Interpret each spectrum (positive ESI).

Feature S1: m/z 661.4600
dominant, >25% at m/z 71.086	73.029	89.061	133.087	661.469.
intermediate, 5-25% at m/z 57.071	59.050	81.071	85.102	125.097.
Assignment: Low-mass fragments fit 89.061 C4H9O2+, 85.102 C6H13+, 81.071 C6H9+, 73.029 C3H5O2+, 71.086 C5H11+, 59.050 C3H7O+, 57.071 C4H9+. Often a marker: 89.061 (polyethylene glycol unit); isomers are possible. RT 5.8 min.

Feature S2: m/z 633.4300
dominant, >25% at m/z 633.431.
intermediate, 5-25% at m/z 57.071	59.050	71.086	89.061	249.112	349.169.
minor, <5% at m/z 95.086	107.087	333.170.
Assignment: Low-mass fragments fit 95.086 C7H11+, 89.061 C4H9O2+, 71.086 C5H11+, 59.050 C3H7O+, 57.071 C4H9+. Often a marker: 89.061 (polyethylene glycol unit); isomers are possible. RT 5.8 min.

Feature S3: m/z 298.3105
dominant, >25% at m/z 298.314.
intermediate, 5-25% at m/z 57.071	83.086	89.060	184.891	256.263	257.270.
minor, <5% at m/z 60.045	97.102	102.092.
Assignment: Losses from the precursor: C3H6 to 256.263. Low-mass fragments fit 102.092 C5H12NO+, 97.102 C7H13+, 89.060 C4H9O2+, 83.086 C6H11+, 60.045 C2H6NO+, 57.071 C4H9+. Often a marker: 89.060 (polyethylene glycol unit); isomers are possible. RT 5.8 min.

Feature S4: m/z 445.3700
dominant, >25% at m/z 165.091 [C10H13O2+]	428.365 [C29H48O2+•].
intermediate, 5-25% at m/z 69.070 [C5H9+]	83.086 [C6H11+]	97.101 [C7H13+]	164.083 [C10H12O2+•]	166.097	205.122 [C13H17O2+]	427.356 [C29H47O2+]	429.369.
Assignment: Ion C29H49O3+, likely [M+H]+ of C29H48O3; structure open. Likely class: Prenol lipids. Estimated probability 0.88. RT 5.8 min.
Candidates for C29H48O3 [M+H]+, with the chance of each: Cc1c(C)c2c(c(C)c1O)CC(=O)C(C)(CCCC(C)CCCC(C)CCCC(C)C)O2 0.17; Cc1c(C)c2c(c(C)c1O)CCC(C)(CCCC(C)CCCC(C)CCCC1(C)CO1)O2 (in silico) 0.06; other 0.77

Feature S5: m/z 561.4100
dominant, >25% at m/z 263.161 [C14H24NaO3+].
intermediate, 5-25% at m/z 69.070 [C5H9+]	95.086 [C7H11+]	109.102	233.119 [C14H17O3+]	235.134 [C14H19O3+]	281.174 [C16H25O4+]	283.192 [C16H27O4+]	307.189	321.244 [C20H33O3+].
Assignment: Best ion formula, uncertain: C32H58NaO6+. This scan alone may not settle the call. Estimated probability 0.58. RT 5.8 min.

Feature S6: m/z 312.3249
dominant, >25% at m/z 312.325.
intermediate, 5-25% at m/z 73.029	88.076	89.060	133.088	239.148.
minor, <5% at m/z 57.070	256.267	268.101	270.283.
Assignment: Best ion formula, uncertain: C20H42NO+. RT 5.8 min.

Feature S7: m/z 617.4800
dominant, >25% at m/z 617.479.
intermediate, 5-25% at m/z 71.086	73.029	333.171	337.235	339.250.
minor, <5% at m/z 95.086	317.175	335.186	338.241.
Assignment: Low-mass fragments fit 95.086 C7H11+, 73.029 C3H5O2+, 71.086 C5H11+. RT 5.8 min.

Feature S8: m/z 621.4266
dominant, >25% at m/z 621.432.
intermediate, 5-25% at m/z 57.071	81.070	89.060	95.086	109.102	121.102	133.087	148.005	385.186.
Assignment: Low-mass fragments fit 121.102 C9H13+, 109.102 C8H13+, 95.086 C7H11+, 89.060 C4H9O2+, 81.070 C6H9+, 57.071 C4H9+. Often a marker: 89.060 (polyethylene glycol unit); isomers are possible. RT 5.8 min.

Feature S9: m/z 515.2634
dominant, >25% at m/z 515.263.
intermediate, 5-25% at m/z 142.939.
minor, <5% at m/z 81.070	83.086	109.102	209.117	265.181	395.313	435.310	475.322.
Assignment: Low-mass fragments fit 83.086 C6H11+, 81.070 C6H9+. RT 5.9 min.

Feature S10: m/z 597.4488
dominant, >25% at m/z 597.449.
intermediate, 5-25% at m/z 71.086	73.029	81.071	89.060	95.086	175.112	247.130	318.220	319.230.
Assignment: Low-mass fragments fit 95.086 C7H11+, 89.060 C4H9O2+, 81.071 C6H9+, 73.029 C3H5O2+, 71.086 C5H11+. Often a marker: 89.060 (polyethylene glycol unit); isomers are possible. RT 5.9 min.

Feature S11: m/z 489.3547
dominant, >25% at m/z 233.115 [C12H18NaO3+]	489.355 [C28H50NaO5+ (precursor)].
intermediate, 5-25% at m/z 234.118.
Assignment: Best ion formula, uncertain: C28H50NaO5+. Estimated probability 0.58. RT 5.9 min.

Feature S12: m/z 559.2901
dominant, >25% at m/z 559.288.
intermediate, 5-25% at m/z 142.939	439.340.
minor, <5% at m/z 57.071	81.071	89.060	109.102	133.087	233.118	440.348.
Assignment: Low-mass fragments fit 109.102 C8H13+, 89.060 C4H9O2+, 81.071 C6H9+, 57.071 C4H9+. Often a marker: 89.060 (polyethylene glycol unit); isomers are possible. RT 5.9 min.

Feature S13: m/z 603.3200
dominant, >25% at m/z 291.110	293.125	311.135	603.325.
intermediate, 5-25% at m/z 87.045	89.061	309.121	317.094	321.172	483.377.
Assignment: Low-mass fragments fit 89.061 C4H9O2+, 87.045 C4H7O2+. RT 5.9 min.

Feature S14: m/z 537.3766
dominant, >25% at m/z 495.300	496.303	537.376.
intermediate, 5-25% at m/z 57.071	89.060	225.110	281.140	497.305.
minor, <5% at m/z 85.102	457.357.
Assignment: Best ion formula, uncertain: C29H54NaO7+. This scan alone may not settle the call. Much of the strong signal is not assigned to this ion. RT 5.9 min.

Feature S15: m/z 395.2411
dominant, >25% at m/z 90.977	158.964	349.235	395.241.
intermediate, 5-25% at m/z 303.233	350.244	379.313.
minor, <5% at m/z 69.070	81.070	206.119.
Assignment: Best ion formula, uncertain: C20H36NaO6+. This scan alone may not settle the call. RT 5.9 min.

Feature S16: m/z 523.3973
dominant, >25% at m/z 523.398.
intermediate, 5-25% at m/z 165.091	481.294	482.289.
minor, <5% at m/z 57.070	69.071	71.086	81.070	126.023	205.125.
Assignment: Low-mass fragments fit 81.070 C6H9+, 71.086 C5H11+, 69.071 C5H9+, 57.070 C4H9+. RT 5.9 min.

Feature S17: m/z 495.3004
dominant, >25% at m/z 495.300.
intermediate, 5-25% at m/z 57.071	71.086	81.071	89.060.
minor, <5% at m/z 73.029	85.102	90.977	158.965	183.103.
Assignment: The ion is C29H45NaO3P+. Another ion of the same compound would help confirm this. RT 5.9 min.

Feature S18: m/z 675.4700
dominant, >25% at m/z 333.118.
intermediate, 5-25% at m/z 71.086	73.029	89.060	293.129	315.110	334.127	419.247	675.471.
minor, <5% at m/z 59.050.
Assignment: Low-mass fragments fit 89.060 C4H9O2+, 73.029 C3H5O2+, 71.086 C5H11+. Often a marker: 89.060 (polyethylene glycol unit); isomers are possible. RT 5.9 min.

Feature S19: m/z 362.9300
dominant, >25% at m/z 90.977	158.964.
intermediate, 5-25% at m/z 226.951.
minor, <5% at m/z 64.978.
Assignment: Probably not a sample metabolite as such: salt cluster ion, C2H9O10SNa6+. Estimated probability 0.97. RT 6.0 min.

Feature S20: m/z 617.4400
dominant, >25% at m/z 71.086 [C5H11+]	73.029 [C3H5O2+]	89.060	133.087	333.172	334.175.
intermediate, 5-25% at m/z 57.071 [C4H9+]	121.066 [C8H9O+]	477.359 [C29H49O5+]	497.387.
Assignment: Ion C35H62NaO7+, likely [M+Na]+ of C35H62O7; structure open. Another ion of the same compound would help confirm this. Estimated probability 0.74. RT 6.0 min.

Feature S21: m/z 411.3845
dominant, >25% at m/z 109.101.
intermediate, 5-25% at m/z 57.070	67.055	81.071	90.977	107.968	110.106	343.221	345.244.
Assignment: Formula candidates: C26H51O3+ (score 0.70, explains 39%). If right, neutral C26H50O3, [M+H]+. Assuming C26H51O3+: fragment formulas: 109.101 C8H13+, 81.071 C6H9+, 67.055 C5H7+, 57.070 C4H9+. RT 6.0 min.

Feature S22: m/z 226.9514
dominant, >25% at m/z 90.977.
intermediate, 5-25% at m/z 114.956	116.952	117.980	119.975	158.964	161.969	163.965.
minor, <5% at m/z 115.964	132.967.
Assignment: Likely inorganic or metal-containing ion. Estimated probability 0.80. RT 6.0 min.

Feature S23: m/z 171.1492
dominant, >25% at m/z 72.045 [C3H6NO+]	89.071 [C3H9N2O+]	171.149 [C9H19N2O+ (precursor)].
intermediate, 5-25% at m/z 83.086 [C6H11+].
minor, <5% at m/z 130.063.
Assignment: Ion C9H19N2O+, likely [M+H]+ of C9H18N2O; structure open. Estimated probability 0.90. RT 6.0 min.
Candidates for C9H18N2O [M+H]+, with the chance of each: 3-Cyclohexyl-1,1-dimethylurea, CN(C)C(=O)NC1CCCCC1 0.28; other 0.72

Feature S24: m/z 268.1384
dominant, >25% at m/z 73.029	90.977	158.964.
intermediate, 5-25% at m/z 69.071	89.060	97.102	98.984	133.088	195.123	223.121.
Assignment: Best ion formula, uncertain: C10H22NO7+. This scan alone may not settle the call. RT 6.0 min.

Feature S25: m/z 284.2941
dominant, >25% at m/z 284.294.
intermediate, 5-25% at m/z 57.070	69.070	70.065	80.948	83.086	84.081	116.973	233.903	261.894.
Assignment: Ion C18H38NO+, likely [M+H]+ of C18H37NO; structure open. RT 6.0 min.

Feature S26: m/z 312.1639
dominant, >25% at m/z 73.029 [C3H5O2+]	89.060 [C4H9O2+]	107.967	133.086 [C6H13O3+]	239.149 [C10H23O6+].
intermediate, 5-25% at m/z 90.978	91.055 [C7H7+]	240.155	267.146	268.101.
Assignment: Ion C12H26NO8+, likely [M+NH4]+ of C12H22O8; structure open. Estimated probability 0.80. RT 6.0 min.
Candidates for C12H22O8 [M+NH4]+, with the chance of each: O=COCCOCCOCCOCCOCCOC=O (in silico) 0.16; O=C(O)CCOCCOCCOCCOCCC(=O)O 0.05; other 0.79

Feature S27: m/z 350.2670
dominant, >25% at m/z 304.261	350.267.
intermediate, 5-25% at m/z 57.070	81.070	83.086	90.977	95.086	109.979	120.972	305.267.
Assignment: Best ion formula, uncertain: C21H36NO3+. This scan alone may not settle the call. RT 6.0 min.

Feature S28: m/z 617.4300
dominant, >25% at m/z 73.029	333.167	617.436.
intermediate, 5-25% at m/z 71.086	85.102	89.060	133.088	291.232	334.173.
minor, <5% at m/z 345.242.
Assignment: Low-mass fragments fit 89.060 C4H9O2+, 85.102 C6H13+, 73.029 C3H5O2+, 71.086 C5H11+. Often a marker: 89.060 (polyethylene glycol unit); isomers are possible. RT 6.0 min.

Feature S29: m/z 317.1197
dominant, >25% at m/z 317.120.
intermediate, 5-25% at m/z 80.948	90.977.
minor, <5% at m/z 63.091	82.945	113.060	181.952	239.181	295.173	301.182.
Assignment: Low-mass fragments fit 113.060 C6H9O2+. RT 6.0 min.

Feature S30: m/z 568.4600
dominant, >25% at m/z 125.097	151.114	153.092	167.107 [C10H15O2+]	195.102 [C11H15O3+]	277.185	295.195.
intermediate, 5-25% at m/z 90.977	133.103	171.016 [C6H5NO5+•].
Assignment: Ion C33H62NO6+, likely [M+NH4]+ of C33H58O6; structure open. This scan alone may not settle the call. Estimated probability 0.84. RT 6.0 min.

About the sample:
Sample origin: Homo sapiens
Acquired on: Q Exactive
Preparation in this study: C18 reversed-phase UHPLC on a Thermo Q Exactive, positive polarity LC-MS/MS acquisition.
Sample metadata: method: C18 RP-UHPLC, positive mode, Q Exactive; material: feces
Data set: ONR HumanStudy
Keywords: Sleep
Accession: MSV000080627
